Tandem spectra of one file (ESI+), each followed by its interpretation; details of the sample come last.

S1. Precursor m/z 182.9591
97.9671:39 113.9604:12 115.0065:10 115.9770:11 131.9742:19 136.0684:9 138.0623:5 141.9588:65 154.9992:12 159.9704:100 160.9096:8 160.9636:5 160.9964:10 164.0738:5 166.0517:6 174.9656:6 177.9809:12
Likely inorganic or metal-containing ion. (p = 0.80). tR 37 s.

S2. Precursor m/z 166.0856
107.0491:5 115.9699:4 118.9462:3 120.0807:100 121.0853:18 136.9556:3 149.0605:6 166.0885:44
Likely Phenylalanine, NC(Cc1ccccc1)C(=O)O (C9H11NO2, [M+H]+). This scan alone may not settle the call. (p = 0.73). tR 40 s.
Chance of each structure for C9H11NO2 [M+H]+: Phenylalanine, NC(Cc1ccccc1)C(=O)O 0.73 | something else 0.27
Peak assignments: m/z 120.0807 C8H10N+ phenylalanine immonium | m/z 107.0491 C7H7O+

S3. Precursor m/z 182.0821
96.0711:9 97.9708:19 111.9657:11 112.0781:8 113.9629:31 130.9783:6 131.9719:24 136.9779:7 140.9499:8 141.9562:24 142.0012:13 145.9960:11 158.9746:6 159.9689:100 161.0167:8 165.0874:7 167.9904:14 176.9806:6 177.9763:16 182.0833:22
Tentative composition C9H12NO3+. This scan alone may not settle the call. Much of the strong signal is not assigned to this ion. tR 44 s.

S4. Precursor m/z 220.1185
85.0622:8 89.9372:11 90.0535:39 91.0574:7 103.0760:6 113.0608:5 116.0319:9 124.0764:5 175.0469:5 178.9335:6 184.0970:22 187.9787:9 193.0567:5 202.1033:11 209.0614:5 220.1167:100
Ion formula C9H18NO5+; adduct and structure open. This scan alone may not settle the call. tR 49 s.

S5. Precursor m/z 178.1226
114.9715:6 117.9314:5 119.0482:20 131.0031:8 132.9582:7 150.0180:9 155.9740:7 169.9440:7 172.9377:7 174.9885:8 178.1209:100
Tentative composition C11H16NO+. tR 106 s.

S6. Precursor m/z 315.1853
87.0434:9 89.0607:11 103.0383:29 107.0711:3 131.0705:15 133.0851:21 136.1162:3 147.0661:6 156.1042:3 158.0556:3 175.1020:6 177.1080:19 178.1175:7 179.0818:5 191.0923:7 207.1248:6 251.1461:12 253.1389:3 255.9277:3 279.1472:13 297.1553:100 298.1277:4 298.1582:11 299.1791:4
Probably not a sample metabolite as such: magnesium adduct ion, MgC15H31O3S+. (p = 0.50). tR 130 s.

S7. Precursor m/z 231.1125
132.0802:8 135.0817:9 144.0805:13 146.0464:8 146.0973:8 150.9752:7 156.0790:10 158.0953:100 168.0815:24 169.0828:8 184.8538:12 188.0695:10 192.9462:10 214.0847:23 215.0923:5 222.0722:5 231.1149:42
Likely Tetrahydroharman-3-carboxylic acid, CC1NC(C(=O)O)Cc2c1[nH]c1ccccc21 (C13H14N2O2, [M+H]+). (p = 0.79). tR 131 s.
Chance of each structure for C13H14N2O2 [M+H]+: Tetrahydroharman-3-carboxylic acid, CC1NC(C(=O)O)Cc2c1[nH]c1ccccc21 0.79 | Cc1ccc2c3c([nH]c2c1)CNC(C(=O)O)C3 0.03 | something else 0.18
Peak assignments: m/z 231.1149 C13H15N2O2+ precursor | m/z 214.0847 C13H12NO2+ | m/z 188.0695 C11H10NO2+ | m/z 168.0815 C12H10N+ | m/z 158.0953 C11H12N+ | m/z 144.0805 C10H10N+ | m/z 132.0802 C9H10N+

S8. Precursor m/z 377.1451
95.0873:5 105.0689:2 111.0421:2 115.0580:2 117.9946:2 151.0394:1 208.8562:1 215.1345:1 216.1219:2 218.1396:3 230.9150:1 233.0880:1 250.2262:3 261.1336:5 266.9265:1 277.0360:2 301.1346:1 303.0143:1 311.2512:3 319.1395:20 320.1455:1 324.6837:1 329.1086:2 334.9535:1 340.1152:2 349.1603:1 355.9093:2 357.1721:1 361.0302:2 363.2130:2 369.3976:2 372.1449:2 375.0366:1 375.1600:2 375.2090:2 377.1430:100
Likely Riboflavin, Cc1cc2nc3c(=O)[nH]c(=O)nc-3n(CC(O)C(O)C(O)CO)c2cc1C or a close isomer (C17H20N4O6, [M+H]+). This scan alone may not settle the call. (p = 0.76). tR 143 s.
Chance of each structure for C17H20N4O6 [M+H]+: Riboflavin, Cc1cc2nc3c(=O)[nH]c(=O)nc-3n(CC(O)C(O)C(O)CO)c2cc1C 0.47 | Cc1ccc2c(nc3c(=O)[nH]c(=O)nc-3n2CC(O)C(O)C(O)CO)c1C 0.05 | something else 0.48
Peak assignments: m/z 377.1430 C17H21N4O6+ precursor | m/z 319.1395 C15H19N4O4+ | m/z 233.0880 C7H13N4O5+ | m/z 218.1396 C13H18N2O+• | m/z 151.0394 C8H7O3+ | m/z 105.0689 C8H9+

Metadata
Sample origin: Homo sapiens
Mass spectrometer: maXis
Study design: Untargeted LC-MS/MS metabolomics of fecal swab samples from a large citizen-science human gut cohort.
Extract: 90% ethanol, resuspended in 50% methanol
Material: feces
Clinical group: unhealthy (not otherwise specified)
Title: AmericanGut3K dataset
